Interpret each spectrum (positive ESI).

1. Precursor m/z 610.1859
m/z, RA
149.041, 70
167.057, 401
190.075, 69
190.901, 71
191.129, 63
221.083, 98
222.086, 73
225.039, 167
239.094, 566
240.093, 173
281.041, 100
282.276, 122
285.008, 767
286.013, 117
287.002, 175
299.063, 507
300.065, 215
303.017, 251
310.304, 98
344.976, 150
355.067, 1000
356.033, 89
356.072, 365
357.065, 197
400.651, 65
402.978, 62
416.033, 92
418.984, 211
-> Likely siloxane background ion. This scan alone may not settle the call. Observed at 605 s.

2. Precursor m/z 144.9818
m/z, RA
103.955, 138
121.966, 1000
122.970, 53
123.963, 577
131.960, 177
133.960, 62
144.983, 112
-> Likely inorganic or metal-containing ion. Observed at 732 s.

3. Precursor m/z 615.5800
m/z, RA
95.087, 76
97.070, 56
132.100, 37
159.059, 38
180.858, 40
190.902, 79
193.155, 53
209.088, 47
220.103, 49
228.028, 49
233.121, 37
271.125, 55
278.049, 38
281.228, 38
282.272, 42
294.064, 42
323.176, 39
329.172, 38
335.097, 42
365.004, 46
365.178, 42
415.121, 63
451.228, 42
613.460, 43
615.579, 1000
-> Composition C38H76N2NaO2+; not identified further. Another ion of the same compound would help confirm this. Observed at 573 s.

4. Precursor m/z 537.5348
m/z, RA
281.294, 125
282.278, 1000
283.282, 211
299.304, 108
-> Composition C34H69N2O2+; not identified further. This scan alone may not settle the call. Observed at 626 s.

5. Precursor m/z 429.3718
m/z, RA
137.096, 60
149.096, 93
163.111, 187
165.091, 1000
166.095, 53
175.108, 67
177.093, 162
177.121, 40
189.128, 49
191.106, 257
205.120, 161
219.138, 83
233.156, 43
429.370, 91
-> Composition C29H49O2+; not identified further. This scan alone may not settle the call. Observed at 545 s.
Peaks: 137.096 C9H13O+; 149.096 C10H13O+; 165.091 C10H13O2+; 189.128 C13H17O+; 219.138 C14H19O2+; 429.370 precursor
Chance of each structure for C29H48O2 [M+H]+: 0.24 Cc1c(C)c2c(c(C)c1O)C=CC(C)(CCCC(C)CCCC(C)CCCC(C)C)O2; 0.04 C=C(C)C(CCC(C)CCCC(C)C)CCC1(C)CCc2c(C)c(O)c(C)c(C)c2O1; 0.72 none of these

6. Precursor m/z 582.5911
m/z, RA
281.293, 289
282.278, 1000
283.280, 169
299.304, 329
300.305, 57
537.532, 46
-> Best ion formula, uncertain: C36H76N3O2+. This scan alone may not settle the call. Observed at 627 s.

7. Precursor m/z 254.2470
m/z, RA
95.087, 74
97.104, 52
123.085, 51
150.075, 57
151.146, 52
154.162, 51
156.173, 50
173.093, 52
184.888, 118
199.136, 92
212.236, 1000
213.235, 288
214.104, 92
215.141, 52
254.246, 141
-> Best ion formula, uncertain: C16H32NO+. This scan alone may not settle the call. Observed at 732 s.

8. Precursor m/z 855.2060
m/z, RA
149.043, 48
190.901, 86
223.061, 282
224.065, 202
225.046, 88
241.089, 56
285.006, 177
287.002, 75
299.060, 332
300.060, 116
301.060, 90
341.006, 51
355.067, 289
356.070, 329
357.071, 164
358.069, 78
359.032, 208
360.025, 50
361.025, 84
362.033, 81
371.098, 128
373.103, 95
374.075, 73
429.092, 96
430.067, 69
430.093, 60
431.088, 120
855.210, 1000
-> Likely siloxane background ion. Observed at 565 s.

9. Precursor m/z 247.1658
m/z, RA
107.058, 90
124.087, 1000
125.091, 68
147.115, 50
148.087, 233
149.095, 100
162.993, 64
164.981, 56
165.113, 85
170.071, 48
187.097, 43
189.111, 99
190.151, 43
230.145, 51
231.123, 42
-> Best ion formula, uncertain: C12H19N6+. This scan alone may not settle the call. Observed at 733 s.
Peaks: 124.087 C6H10N3+; 148.087 C8H10N3+; 149.095 C8H11N3+•; 165.113 C8H13N4+

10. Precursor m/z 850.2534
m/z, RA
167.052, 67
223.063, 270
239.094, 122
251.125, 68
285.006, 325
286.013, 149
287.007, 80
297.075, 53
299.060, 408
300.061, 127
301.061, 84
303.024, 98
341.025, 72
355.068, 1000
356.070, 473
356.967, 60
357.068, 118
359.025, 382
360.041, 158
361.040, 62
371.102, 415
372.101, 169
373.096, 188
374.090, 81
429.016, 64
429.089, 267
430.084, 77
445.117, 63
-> Likely siloxane background ion. Observed at 565 s.

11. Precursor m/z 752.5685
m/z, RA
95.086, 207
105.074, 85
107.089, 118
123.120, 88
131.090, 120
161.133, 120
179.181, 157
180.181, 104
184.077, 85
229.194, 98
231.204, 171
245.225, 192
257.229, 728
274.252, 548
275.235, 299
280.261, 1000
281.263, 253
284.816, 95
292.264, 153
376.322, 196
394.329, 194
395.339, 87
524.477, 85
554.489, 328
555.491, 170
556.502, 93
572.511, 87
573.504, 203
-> Composition C43H78NO9+; not identified further. This scan alone may not settle the call. Observed at 531 s.

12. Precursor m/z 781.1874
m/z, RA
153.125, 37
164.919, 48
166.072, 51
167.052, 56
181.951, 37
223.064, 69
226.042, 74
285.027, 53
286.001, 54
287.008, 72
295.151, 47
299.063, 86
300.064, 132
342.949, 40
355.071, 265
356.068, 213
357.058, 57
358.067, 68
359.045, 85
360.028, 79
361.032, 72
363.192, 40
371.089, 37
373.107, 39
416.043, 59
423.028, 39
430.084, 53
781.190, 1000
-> Likely siloxane background ion. This scan alone may not settle the call. Observed at 542 s.

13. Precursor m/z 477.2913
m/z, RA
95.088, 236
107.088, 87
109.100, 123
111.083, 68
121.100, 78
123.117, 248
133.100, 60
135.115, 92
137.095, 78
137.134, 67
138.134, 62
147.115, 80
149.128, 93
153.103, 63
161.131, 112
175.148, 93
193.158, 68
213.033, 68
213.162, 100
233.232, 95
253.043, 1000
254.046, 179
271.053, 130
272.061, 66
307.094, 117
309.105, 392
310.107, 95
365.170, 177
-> Fragments with one fitting formula: 153.103 C8H13N2O+, 149.128 C6H17N2O2+, 123.117 C9H15+. Observed at 533 s.

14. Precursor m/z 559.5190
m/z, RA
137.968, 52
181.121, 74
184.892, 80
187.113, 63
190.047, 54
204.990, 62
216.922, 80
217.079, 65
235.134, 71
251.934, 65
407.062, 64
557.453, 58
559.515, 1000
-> Best ion formula, uncertain: C34H68N2NaO2+. Another ion of the same compound would help confirm this. Observed at 619 s.

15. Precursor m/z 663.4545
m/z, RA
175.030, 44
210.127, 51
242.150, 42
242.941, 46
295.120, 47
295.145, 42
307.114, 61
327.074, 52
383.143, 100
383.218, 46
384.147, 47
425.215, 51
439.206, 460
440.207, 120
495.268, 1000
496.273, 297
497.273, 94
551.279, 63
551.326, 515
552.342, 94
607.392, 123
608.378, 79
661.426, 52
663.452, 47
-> Best ion formula, uncertain: C42H64O4P+. This scan alone may not settle the call. Observed at 616 s.

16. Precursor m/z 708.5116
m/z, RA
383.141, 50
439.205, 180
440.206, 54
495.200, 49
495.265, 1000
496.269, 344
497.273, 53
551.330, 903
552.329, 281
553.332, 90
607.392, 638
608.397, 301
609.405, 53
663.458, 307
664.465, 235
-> Candidate ion formulas, none certain: C44H71NO4P+ (score 0.14, explains 64%). Observed at 615 s.

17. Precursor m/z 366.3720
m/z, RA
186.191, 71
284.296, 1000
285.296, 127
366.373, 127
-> [M+H]+ of C24H47NO; a weak lead is N-cyclohexyloctadecanamide, CCCCCCCCCCCCCCCCCC(=O)NC1CCCCC1 or something close to it. Observed at 527 s.
Peaks: 284.296 C18H38NO+; 366.373 precursor
Chance of each structure for C24H47NO [M+H]+: 0.65 N-cyclohexyloctadecanamide, CCCCCCCCCCCCCCCCCC(=O)NC1CCCCC1; 0.35 none of these

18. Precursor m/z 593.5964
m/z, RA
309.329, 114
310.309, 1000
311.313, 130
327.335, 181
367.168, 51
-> Best ion formula, uncertain: C38H77N2O2+. This scan alone may not settle the call. Observed at 572 s.

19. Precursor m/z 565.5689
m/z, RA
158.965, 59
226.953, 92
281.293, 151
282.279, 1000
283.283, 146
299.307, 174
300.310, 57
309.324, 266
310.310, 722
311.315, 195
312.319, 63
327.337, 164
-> [M+H]+ of C36H72N2O2; probably N-[2-(hexadecanoylamino)ethyl]octadecanamide, CCCCCCCCCCCCCCCCCC(=O)NCCNC(=O)CCCCCCCCCCCCCCC or a near isomer. This scan alone may not settle the call. Observed at 691 s.
Peaks: 282.279 C18H36NO+; 299.307 C18H39N2O+; 310.310 C20H40NO+; 327.337 C20H43N2O+
Chance of each structure for C36H72N2O2 [M+H]+: 0.74 N-[2-(hexadecanoylamino)ethyl]octadecanamide, CCCCCCCCCCCCCCCCCC(=O)NCCNC(=O)CCCCCCCCCCCCCCC; 0.26 none of these

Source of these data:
Source given for the study: Coral
Acquired on: Q Exactive
Title: Coral Organelles
